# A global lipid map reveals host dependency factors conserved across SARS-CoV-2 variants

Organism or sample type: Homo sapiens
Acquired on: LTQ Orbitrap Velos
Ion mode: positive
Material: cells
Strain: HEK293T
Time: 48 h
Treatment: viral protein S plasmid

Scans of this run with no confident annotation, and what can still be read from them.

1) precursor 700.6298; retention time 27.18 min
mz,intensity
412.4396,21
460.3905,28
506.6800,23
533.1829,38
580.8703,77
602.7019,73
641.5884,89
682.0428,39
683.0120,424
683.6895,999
Best ion formula, uncertain: C42H86NO4S+. A better scan would help confirm this. Some main peaks are unassigned, so the spectrum may be mixed.

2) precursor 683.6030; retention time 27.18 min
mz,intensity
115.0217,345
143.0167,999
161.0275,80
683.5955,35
Best ion formula, uncertain: C42H83O4S+. (p = 0.76).
Annotated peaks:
- 683.5955 precursor
- 161.0275 C6H9O3S+
- 143.0167 C6H7O2S+
- 115.0217 C5H7OS+

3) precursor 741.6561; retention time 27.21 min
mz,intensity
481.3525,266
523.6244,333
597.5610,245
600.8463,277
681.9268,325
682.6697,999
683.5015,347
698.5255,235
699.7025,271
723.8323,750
Best ion formula, uncertain: C44H89N2O4S+. Another ion of the same compound would help confirm this.

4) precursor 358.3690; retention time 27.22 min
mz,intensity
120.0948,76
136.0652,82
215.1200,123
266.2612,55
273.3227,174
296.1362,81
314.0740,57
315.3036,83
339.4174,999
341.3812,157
Best ion formula, uncertain: C22H48NO2+.

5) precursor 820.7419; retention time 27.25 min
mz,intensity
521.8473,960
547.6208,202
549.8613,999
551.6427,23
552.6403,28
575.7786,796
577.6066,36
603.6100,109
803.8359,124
Best ion formula, uncertain: C51H98NO6+. Some main peaks are unassigned, so the spectrum may be mixed.

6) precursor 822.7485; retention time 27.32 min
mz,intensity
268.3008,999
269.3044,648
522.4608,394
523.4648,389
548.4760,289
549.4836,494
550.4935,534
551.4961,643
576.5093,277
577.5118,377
Best ion formula, uncertain: C51H98NO6+. The selected precursor is its M+2 isotope peak.

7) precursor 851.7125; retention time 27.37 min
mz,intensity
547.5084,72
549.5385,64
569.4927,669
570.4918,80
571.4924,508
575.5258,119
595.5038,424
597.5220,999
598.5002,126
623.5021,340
The ion is C53H96NaO6+. A better scan would help confirm this.

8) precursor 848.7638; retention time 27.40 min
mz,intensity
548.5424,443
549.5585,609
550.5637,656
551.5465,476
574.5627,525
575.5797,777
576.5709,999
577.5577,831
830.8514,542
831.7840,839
Best ion formula, uncertain: C53H100NO6+. The selected precursor is its M+2 isotope peak.

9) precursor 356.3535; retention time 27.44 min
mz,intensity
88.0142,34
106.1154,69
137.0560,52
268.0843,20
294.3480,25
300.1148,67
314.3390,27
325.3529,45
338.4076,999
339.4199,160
The ion is C22H46NO2+. Some main peaks are unassigned, so the spectrum may be mixed.

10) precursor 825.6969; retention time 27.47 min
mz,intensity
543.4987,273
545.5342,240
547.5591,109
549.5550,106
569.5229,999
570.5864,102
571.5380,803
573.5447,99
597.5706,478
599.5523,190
The ion is C51H94NaO6+. A better scan would help confirm this.

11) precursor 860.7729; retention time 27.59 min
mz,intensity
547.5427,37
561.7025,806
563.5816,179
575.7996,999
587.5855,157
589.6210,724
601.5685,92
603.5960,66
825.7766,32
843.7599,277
The ion is C54H102NO6+. A better scan would help confirm this.

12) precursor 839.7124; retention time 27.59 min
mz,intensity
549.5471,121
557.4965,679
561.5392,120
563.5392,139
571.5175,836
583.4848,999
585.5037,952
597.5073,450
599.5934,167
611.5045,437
The ion is C52H96NaO6+. Another ion of the same compound would help confirm this.

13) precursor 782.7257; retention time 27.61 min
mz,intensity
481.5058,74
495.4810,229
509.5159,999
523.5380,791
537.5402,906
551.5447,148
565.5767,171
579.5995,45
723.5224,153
Best ion formula, uncertain: C48H96NO6+. A better scan would help confirm this.

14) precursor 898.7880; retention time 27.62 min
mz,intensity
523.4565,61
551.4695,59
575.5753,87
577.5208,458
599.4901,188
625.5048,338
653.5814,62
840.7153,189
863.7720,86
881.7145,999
Likely formula C57H100O6 ([M+NH4]+, ion C57H104NO6+).

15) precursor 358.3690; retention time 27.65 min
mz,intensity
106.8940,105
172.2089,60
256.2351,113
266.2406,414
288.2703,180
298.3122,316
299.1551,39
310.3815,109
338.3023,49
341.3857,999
The ion is C22H48NO2+.

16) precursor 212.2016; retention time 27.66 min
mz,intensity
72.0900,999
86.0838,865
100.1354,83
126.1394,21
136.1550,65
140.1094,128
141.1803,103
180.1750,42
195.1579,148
Best ion formula, uncertain: C13H26NO+. A better scan would help confirm this. Some main peaks are unassigned, so the spectrum may be mixed.

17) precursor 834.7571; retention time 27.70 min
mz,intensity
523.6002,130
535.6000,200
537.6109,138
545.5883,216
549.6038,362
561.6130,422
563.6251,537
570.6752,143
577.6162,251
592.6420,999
Best ion formula, uncertain: C52H100NO6+.

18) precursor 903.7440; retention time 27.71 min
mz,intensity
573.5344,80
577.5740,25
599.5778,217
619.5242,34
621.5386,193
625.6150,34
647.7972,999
The ion is C57H100NaO6+. A better scan would help confirm this.

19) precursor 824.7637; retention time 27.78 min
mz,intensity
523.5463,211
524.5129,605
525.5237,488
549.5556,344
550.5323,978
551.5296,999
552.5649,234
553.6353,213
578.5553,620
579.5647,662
Best ion formula, uncertain: C51H100NO6+. The selected precursor is its M+2 isotope peak.

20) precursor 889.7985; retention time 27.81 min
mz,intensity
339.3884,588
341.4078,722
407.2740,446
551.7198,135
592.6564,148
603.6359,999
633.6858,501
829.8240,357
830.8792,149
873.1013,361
Best ion formula, uncertain: C55H105N2O6+. Another ion of the same compound would help confirm this.

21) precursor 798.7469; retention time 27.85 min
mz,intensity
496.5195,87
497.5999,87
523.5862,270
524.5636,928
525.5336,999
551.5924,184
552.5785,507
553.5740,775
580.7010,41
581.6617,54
Best ion formula, uncertain: C49H98NO6+. The selected precursor is its M+2 isotope peak.

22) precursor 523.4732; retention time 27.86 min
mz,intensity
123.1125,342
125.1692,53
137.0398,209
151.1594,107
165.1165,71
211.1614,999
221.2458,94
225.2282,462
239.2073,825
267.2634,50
The ion is C33H63O4+. A better scan would help confirm this. Some main peaks are unassigned, so the spectrum may be mixed.

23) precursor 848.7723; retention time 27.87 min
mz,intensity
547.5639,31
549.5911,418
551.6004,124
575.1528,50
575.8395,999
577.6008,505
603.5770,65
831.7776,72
Best ion formula, uncertain: C53H102NO6+.

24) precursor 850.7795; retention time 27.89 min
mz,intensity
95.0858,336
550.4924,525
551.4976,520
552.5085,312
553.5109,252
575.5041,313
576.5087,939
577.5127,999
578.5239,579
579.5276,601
The ion is C53H102NO6+. The selected precursor is its M+2 isotope peak.

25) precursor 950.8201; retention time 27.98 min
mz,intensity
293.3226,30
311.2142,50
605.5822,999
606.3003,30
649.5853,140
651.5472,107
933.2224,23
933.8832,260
The ion is C61H108NO6+.

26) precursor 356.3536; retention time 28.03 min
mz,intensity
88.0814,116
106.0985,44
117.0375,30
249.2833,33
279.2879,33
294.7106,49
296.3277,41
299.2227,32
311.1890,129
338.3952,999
The ion is C22H46NO2+. A better scan would help confirm this. Some main peaks are unassigned, so the spectrum may be mixed.

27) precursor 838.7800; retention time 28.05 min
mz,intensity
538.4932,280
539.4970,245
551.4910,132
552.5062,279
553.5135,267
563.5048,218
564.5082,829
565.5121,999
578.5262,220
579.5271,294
Best ion formula, uncertain: C52H102NO6+. The selected precursor is its M+2 isotope peak.

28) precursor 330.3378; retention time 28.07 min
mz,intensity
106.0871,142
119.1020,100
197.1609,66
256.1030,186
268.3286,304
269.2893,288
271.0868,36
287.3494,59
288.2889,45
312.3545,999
The ion is C20H44NO2+. Some main peaks are unassigned, so the spectrum may be mixed.

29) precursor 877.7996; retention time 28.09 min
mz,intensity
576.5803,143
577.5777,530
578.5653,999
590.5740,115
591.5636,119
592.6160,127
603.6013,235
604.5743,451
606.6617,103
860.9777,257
Best ion formula, uncertain: C54H105N2O6+. Another ion of the same compound would help confirm this.

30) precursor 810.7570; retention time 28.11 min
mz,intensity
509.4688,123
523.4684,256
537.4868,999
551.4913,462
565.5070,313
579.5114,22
The ion is C50H100NO6+.

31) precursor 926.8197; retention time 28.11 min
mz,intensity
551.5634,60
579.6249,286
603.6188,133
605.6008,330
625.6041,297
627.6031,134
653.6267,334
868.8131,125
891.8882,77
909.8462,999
Best ion formula, uncertain: C59H108NO6+.

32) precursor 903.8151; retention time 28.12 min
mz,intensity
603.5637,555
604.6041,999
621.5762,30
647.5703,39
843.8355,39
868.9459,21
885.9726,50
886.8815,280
Best ion formula, uncertain: C56H107N2O6+. Another ion of the same compound would help confirm this. (p = 0.82).
Annotated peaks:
- 604.6041 C40H78NO2+

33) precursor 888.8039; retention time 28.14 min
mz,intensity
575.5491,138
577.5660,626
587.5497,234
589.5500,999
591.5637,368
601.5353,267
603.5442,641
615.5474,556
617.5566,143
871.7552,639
The ion is C56H106NO6+.

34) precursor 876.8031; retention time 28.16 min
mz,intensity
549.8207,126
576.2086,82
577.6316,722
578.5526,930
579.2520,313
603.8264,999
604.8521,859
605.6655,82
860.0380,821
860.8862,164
Best ion formula, uncertain: C55H106NO6+. Some main peaks are unassigned, so the spectrum may be mixed.
